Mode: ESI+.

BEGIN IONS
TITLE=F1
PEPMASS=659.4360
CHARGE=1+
81.0697 26 C6H9+
84.0442 33 C4H6NO+
95.0853 33 C7H11+
130.0496 47 C5H8NO3+
147.0761 54 C5H11N2O3+
155.0811 55 C7H11N2O2+
164.0701 31 C9H10NO2+
232.1286 100 C9H18N3O4+
303.2673 38 C21H35O+
659.4377 34 precursor
END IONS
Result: Tentatively Fusaristatin A, C=C1NC(=O)C(C)C(CCC(C)C(=O)C=CC(C)=CCCC(C)CCCCCC)OC(=O)C(CCC(N)=O)NC(=O)C(C)CNC1=O or a related isomer (C36H58N4O7, [M+H]+). Estimated probability 0.68. Eluted at 365 s.
Chance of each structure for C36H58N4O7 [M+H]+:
- Fusaristatin A, C=C1NC(=O)C(C)C(CCC(C)C(=O)C=CC(C)=CCCC(C)CCCCCC)OC(=O)C(CCC(N)=O)NC(=O)C(C)CNC1=O 0.68
- not listed 0.32

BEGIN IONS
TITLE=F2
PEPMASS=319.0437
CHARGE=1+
60.0445 5
95.0853 3
175.0384 8 C10H7O3+ loss of C5H4O5
272.0801 3
287.0179 100
288.0212 9
305.0283 24 C14H9O8+ loss of CH2
319.0440 22 precursor
END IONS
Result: Tentatively Lateropyrone, COC(=O)c1oc(=O)c2c(O)c3c(=O)cc(C)oc3cc2c1O or a related isomer (C15H10O8, [M+H]+). Estimated probability 0.65. Eluted at 355 s.
Chance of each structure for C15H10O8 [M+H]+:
- Lateropyrone, COC(=O)c1oc(=O)c2c(O)c3c(=O)cc(C)oc3cc2c1O 0.42
- COC(=O)c1c(C)c2c(=O)cc(O)c3c(O)oc(O)c(c1=O)c32 0.15
- not listed 0.43

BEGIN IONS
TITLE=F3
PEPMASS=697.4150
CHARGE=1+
81.0697 14 C6H9+
85.0282 12 C4H5O2+
93.0545 13 C3H9O3+
95.0853 13 C7H11+
163.0598 9 C6H11O5+
263.2365 14 C18H31O+
407.2785 9 C24H39O5+
551.3450 14
679.4006 13
697.4120 100 precursor
END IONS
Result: Tentative composition C37H61O12+. Estimated probability 0.52. Eluted at 359 s.

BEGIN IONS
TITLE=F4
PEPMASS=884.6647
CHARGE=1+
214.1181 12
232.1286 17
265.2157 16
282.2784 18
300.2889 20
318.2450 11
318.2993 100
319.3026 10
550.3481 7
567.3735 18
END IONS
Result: No formula scored well. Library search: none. Eluted at 360 s.

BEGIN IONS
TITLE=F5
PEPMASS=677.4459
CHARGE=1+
84.0442 21 C4H6NO+
95.0854 23 C7H11+
130.0496 32 C5H8NO3+
147.0761 40 C5H11N2O3+
155.0811 20 C7H11N2O2+
156.0653 26 C7H10NO3+
214.1181 27 C9H16N3O3+
232.1287 100 C9H18N3O4+
301.2520 42 C21H33O+
303.2675 18 C21H35O+
END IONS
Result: Tentative composition C36H61N4O8+. This ion alone may not settle the call. Estimated probability 0.76. Eluted at 366 s.

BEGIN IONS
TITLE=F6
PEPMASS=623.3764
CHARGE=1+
81.0333 19 C5H5O+
95.0489 19 C6H7O+
155.0700 30 C8H11O3+
167.0699 16 C9H11O3+
197.0805 53 C10H13O4+
229.0854 100 C14H13O3+
247.0959 60 C14H15O4+
263.1271 24 C15H19O4+
265.1065 34 C14H17O5+
305.2467 15 C20H33O2+
END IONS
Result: Tentative composition C32H56NaO10+. A better scan would help confirm this. Estimated probability 0.81. Eluted at 364 s.

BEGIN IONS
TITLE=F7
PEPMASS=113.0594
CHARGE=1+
67.0542 2
68.0494 2
69.0335 64 C4H5O+ loss of C2H4O
69.0699 4 C5H9+ loss of CO2
70.0287 5
70.0652 2
79.0542 4
96.0077 3
96.0805 7
113.0595 100 precursor
END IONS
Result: Tentatively (Hydroxyethyl)methacrylate, C=C(C)C(=O)OCCO (C6H10O3, [M+H-H2O]+). Estimated probability 0.67. Eluted at 353 s.
Chance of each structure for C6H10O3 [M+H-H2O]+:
- (Hydroxyethyl)methacrylate, C=C(C)C(=O)OCCO 0.67
- not listed 0.33

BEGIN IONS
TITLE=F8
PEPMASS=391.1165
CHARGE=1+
149.0230 13 C8H5O3+
320.1030 12 C20H16O4+•
363.1215 100 C22H19O5+ loss of CO
364.1249 14
373.1058 4 C23H17O5+ loss of H2O
391.1163 34 precursor
END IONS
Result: Tentative composition C23H19O6+. Estimated probability 0.84. Eluted at 358 s.

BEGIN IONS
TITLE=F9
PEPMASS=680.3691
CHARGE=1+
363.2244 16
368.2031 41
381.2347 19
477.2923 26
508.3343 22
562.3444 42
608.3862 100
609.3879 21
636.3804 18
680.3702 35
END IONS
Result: Mass differences fit CO2 to 636.3804, C8H13NO5 to 477.2923. No formula scored well. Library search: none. Eluted at 355 s.

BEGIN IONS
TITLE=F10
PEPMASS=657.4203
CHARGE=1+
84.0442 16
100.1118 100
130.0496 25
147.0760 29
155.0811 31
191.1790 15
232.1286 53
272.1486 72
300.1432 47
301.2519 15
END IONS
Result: Low-mass fragments fit 155.0811 C7H11N2O2+, 147.0760 C5H11N2O3+, 130.0496 C5H8NO3+, 100.1118 C6H14N+, 84.0442 C4H6NO+. Possible markers: 84.0442 (glutamate or glutamine fragment). Ranked ion formulas (unconfirmed): C36H57N4O7+, score 0.08. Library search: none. Eluted at 353 s.

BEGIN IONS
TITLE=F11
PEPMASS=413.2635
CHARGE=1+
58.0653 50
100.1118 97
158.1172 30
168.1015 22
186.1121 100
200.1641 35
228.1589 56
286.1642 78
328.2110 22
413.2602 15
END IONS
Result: Ranked ion formulas (unconfirmed): C21H37N2O6+, score 0.62. If right, neutral C21H36N2O6, [M+H]+. Assuming C21H37N2O6+: fragments: 328.2110 C17H30NO5+, 286.1642 C14H24NO5+, 228.1589 C12H22NO3+, 200.1641 C11H22NO2+, 186.1121 C9H16NO3+, 168.1015 C9H14NO2+, 158.1172 C8H16NO2+, 100.1118 C6H14N+, 58.0653 C3H8N+. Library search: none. Eluted at 354 s.

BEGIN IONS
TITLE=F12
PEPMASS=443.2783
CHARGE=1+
85.0665 9
95.0872 6
113.0614 10
189.0905 8 C12H13O2+
283.1687 100 C19H23O2+ loss of C8H16O3
284.1720 13
367.2258 20 C24H31O3+ loss of C3H8O2
425.2653 33
426.2680 7
443.2728 14
END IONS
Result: Ion formula C27H39O5+; adduct and structure open. A better scan would help confirm this. Estimated probability 0.97. Eluted at 361 s.

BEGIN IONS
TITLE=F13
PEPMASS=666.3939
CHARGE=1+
95.0853 16 C7H11+
148.0600 16 C5H10NO4+
176.0550 41 C6H10NO5+
194.0656 33 C6H12NO6+
261.1076 79 C10H17N2O6+
261.2207 100 C18H29O+
279.1180 65 C10H19N2O7+
317.2467 24 C21H33O2+
360.2886 26 C23H38NO2+
388.2835 19 C24H38NO3+
END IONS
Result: C34H56N3O10+; most likely C34H55N3O10 as [M+H]+. No structure assigned. Estimated probability 0.85. Eluted at 363 s.

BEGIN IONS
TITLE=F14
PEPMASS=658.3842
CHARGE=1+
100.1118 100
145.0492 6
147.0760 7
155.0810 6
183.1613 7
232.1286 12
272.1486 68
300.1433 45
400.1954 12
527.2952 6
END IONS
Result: Low-mass fragments fit 155.0810 C7H11N2O2+, 147.0760 C5H11N2O3+, 100.1118 C6H14N+. Ranked ion formulas (unconfirmed): C34H57N3NaO6S+, score 0.11. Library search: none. Eluted at 355 s.

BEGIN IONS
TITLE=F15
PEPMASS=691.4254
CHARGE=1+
69.0334 30 C4H5O+
84.0442 41 C4H6NO+
95.0853 59 C7H11+
130.0497 56 C5H8NO3+
147.0760 60 C5H11N2O3+
155.0811 92 C7H11N2O2+
172.1077 33 C7H14N3O2+
232.1287 100 C9H18N3O4+
283.1394 32
317.2467 42 C21H33O2+
END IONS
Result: C36H59N4O9+; most likely C36H58N4O9 as [M+H]+. No structure assigned. Estimated probability 0.85. Eluted at 359 s.

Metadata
Organism: Alternaria
Instrument: Q Exactive
Material: fungal culture extract
Method: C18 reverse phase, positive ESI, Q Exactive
Time: 3 weeks
Extract: ethyl acetate
Project: Chemical and Genetic Fungal Diversity
Tags: LCMS, ALTERNARIA
